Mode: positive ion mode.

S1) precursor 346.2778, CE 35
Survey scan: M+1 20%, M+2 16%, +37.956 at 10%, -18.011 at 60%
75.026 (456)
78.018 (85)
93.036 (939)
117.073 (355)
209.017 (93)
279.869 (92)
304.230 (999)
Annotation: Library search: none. Formula candidates: C19H40NO2S+ (score 0.25, explains 78%). Precursor loses C3H6 to 304.230. RT = 14.4 min

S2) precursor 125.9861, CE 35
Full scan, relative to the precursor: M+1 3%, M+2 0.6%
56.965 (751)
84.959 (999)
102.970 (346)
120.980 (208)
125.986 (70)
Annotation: Probably not a sample metabolite as such: calcium adduct ion, CaC3H4NO2+. (p = 0.65). RT = 14.4 min

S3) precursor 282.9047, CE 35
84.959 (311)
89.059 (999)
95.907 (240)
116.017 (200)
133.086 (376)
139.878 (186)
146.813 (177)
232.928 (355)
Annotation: Likely inorganic or metal-containing ion. A better scan would help confirm this. (p = 0.78). RT = 14.4 min

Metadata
Instrument: Obitrap ID-X Tribrid
Study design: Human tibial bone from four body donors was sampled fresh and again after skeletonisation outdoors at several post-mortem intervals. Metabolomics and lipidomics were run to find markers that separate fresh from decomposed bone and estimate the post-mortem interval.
Run type: blank
Method: HILIC, positive ESI, metabolomics
Study: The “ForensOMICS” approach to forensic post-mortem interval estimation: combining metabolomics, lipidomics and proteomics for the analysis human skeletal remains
